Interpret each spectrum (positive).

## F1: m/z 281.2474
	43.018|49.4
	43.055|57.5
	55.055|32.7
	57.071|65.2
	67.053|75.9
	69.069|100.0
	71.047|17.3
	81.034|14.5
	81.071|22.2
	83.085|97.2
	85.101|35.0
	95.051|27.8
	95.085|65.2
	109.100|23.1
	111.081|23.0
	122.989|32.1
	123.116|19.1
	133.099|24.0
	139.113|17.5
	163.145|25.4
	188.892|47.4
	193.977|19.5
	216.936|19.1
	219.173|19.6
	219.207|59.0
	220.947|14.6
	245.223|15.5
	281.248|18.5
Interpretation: Likely formula C18H32O2 ([M+H]+, ion C18H33O2+).

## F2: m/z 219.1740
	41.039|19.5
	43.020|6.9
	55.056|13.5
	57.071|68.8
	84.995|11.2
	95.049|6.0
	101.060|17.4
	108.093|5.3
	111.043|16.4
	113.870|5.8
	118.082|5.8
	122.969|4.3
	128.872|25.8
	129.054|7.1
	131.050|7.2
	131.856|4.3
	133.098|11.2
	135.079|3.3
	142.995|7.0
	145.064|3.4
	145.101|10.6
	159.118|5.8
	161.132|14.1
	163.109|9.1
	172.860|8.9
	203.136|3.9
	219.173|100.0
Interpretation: Likely formula C15H22O ([M+H]+, ion C15H23O+).

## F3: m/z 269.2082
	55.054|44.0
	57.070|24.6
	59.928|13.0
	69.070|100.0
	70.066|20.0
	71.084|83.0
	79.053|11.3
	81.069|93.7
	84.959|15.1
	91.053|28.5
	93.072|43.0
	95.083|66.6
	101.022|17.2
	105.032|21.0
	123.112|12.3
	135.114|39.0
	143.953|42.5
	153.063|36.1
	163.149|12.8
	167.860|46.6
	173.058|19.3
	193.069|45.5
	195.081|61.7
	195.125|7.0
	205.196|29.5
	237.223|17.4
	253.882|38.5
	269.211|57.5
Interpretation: Small ions: 79.053 C6H7+, 69.070 C5H9+, 57.070 C4H9+, 55.054 C4H7+. Formula: undetermined. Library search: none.

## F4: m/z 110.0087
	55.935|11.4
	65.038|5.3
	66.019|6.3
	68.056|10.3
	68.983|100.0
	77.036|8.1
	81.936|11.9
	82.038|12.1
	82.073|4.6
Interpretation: Reads as inorganic or metal-containing ion.

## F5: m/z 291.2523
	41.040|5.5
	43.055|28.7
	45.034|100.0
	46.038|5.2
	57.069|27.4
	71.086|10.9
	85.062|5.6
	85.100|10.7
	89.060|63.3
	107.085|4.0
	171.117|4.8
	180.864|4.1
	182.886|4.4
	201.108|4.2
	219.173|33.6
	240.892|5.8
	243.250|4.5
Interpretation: [M+H]+ of C16H34O4; a weak lead is 2-[2-(2-decoxyethoxy)ethoxy]ethanol, CCCCCCCCCCOCCOCCOCCO or something close to it. Likely class: Organooxygen compounds.
Possible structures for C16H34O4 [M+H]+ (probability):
2-[2-(2-decoxyethoxy)ethoxy]ethanol, CCCCCCCCCCOCCOCCOCCO 69%
other 31%
Peak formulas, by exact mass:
107.085 = C8H11+
85.100 = C6H13+
71.086 = C5H11+
57.069 = C4H9+
45.034 = C2H5O+
43.055 = C3H7+

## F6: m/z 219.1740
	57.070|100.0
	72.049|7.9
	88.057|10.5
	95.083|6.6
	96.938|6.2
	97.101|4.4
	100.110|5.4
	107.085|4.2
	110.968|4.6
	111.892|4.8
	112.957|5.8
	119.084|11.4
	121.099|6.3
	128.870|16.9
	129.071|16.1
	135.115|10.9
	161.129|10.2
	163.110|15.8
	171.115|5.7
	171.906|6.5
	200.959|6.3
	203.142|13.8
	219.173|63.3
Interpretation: Likely formula C15H22O ([M+H]+, ion C15H23O+).
Peak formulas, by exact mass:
219.173 = C15H23O+ precursor
203.142 = C14H19O+ (CH4 lost)
107.085 = C8H11+
97.101 = C7H13+
57.070 = C4H9+

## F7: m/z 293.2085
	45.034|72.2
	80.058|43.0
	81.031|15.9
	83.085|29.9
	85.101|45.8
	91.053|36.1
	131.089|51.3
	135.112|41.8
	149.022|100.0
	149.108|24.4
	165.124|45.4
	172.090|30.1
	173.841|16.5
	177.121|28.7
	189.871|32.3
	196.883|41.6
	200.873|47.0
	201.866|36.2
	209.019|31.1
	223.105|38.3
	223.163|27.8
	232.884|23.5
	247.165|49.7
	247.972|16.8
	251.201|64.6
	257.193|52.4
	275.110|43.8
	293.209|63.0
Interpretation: Small ions: 135.112 C5H15N2O2+, 85.101 C6H13+, 83.085 C6H11+, 45.034 C2H5O+. Formula: undetermined. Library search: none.

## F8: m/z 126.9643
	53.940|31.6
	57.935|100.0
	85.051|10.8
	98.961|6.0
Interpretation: Reads as inorganic or metal-containing ion.

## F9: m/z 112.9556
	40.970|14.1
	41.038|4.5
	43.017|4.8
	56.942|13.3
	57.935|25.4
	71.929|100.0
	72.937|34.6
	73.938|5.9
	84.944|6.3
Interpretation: Reads as inorganic or metal-containing ion.

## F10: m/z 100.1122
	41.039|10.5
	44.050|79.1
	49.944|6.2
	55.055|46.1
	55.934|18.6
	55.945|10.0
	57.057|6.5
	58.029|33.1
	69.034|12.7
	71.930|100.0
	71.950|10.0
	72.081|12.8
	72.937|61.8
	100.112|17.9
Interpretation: Likely formula C6H13N ([M+H]+, ion C6H14N+). Much of the strong signal is not assigned to this ion.

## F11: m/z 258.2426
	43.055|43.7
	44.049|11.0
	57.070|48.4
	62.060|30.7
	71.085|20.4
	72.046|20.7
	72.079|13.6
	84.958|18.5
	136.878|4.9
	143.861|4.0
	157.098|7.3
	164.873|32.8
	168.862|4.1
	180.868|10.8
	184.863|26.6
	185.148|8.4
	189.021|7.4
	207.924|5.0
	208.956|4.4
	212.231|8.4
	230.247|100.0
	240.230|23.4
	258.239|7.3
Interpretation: Losses from the precursor: CO to 230.247. Tentative formulas, best first: C15H32NO2+ 0.83. The first would be C15H31NO2 as [M+H]+. Assuming C15H32NO2+: fragment formulas: 230.247 C14H32NO+, 71.085 C5H11+, 62.060 C2H8NO+, 57.070 C4H9+, 44.049 C2H6N+, 43.055 C3H7+. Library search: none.

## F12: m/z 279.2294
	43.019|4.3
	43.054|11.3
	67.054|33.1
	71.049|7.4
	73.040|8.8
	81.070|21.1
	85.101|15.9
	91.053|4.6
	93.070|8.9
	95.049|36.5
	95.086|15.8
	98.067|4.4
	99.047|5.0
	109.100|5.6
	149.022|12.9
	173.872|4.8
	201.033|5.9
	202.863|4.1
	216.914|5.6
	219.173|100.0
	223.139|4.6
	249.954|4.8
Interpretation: Small ions: 109.100 C8H13+, 85.101 C6H13+, 73.040 C2H5N2O+, 67.054 C5H7+, 43.054 C3H7+. Formula: undetermined. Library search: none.

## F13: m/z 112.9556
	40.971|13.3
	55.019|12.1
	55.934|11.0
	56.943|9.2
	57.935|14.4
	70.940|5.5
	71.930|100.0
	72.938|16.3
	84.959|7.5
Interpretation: Reads as inorganic or metal-containing ion.

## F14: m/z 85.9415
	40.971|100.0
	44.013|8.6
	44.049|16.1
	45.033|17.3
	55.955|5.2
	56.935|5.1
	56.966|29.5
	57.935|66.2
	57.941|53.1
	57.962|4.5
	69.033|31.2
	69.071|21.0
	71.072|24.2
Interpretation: Formula: undetermined. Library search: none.

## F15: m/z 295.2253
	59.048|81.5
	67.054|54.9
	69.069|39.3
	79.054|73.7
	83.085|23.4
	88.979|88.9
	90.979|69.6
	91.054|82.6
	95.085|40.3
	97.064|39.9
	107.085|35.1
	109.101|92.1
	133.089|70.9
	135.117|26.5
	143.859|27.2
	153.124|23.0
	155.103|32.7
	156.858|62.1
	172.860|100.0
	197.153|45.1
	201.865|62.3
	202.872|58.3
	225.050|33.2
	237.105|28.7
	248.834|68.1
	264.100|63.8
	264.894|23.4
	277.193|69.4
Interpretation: Small ions: 135.117 C10H15+, 109.101 C8H13+, 107.085 C8H11+, 95.085 C7H11+, 91.054 C7H7+, 83.085 C6H11+, 79.054 C6H7+, 69.069 C5H9+, 67.054 C5H7+, 59.048 C3H7O+. Commonly read as 91.054 (benzyl or tropylium), though other structures fit. Formula: undetermined. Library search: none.

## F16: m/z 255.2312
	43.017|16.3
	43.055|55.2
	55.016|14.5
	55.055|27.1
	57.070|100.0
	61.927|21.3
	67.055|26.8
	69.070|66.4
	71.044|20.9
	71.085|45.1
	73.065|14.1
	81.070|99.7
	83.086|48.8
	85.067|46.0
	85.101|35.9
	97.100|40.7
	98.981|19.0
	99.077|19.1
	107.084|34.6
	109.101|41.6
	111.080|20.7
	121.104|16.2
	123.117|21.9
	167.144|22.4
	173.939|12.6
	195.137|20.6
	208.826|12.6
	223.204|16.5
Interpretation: Likely formula C16H30O2 ([M+H]+, ion C16H31O2+).
Peak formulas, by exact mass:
123.117 = C9H15+
111.080 = C7H11O+
109.101 = C8H13+
107.084 = C8H11+
97.100 = C7H13+
85.101 = C6H13+
83.086 = C6H11+
81.070 = C6H9+
73.065 = C4H9O+
71.085 = C5H11+
69.070 = C5H9+
67.055 = C5H7+
57.070 = C4H9+
55.055 = C4H7+
43.055 = C3H7+
43.017 = C2H3O+

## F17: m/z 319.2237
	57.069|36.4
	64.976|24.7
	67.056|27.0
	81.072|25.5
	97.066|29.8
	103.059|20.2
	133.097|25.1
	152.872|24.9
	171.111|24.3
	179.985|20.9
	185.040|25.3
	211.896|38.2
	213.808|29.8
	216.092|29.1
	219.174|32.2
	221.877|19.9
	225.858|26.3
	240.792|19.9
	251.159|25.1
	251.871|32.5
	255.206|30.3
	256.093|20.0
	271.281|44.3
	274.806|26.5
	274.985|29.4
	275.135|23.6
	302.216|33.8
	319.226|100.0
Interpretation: Losses from the precursor: CH2O2 + H2O to 255.206. Small ions: 57.069 C4H9+. Formula: undetermined. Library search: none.

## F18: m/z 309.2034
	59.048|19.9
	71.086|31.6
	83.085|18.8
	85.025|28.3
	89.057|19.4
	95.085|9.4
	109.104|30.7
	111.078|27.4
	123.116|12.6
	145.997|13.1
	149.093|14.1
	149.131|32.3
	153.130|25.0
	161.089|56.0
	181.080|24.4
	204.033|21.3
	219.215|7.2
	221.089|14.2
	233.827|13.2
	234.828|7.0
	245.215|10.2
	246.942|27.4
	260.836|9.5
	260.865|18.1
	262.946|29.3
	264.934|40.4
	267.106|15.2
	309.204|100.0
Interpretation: Small ions: 123.116 C9H15+, 95.085 C7H11+, 83.085 C6H11+, 71.086 C5H11+, 59.048 C3H7O+. Formula: undetermined. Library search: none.

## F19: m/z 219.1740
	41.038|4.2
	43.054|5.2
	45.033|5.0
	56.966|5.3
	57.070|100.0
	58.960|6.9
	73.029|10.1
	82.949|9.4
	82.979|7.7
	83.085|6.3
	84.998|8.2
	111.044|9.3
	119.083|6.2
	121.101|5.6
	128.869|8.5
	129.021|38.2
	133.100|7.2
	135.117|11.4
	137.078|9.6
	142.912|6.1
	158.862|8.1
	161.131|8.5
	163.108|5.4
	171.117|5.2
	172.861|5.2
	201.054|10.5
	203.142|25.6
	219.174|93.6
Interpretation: Likely formula C15H22O ([M+H]+, ion C15H23O+).
Peak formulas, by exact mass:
219.174 = C15H23O+ precursor
203.142 = C14H19O+ (CH4 lost)
171.117 = C13H15+ (C2H8O lost)
135.117 = C10H15+ (C5H8O lost)
133.100 = C10H13+ (C5H10O lost)
121.101 = C9H13+ (C6H10O lost)
83.085 = C6H11+
57.070 = C4H9+
45.033 = C2H5O+
43.054 = C3H7+
41.038 = C3H5+

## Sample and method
Species: Homo sapiens
Instrument: 6545 Q-TOF LC/MS
Dataset: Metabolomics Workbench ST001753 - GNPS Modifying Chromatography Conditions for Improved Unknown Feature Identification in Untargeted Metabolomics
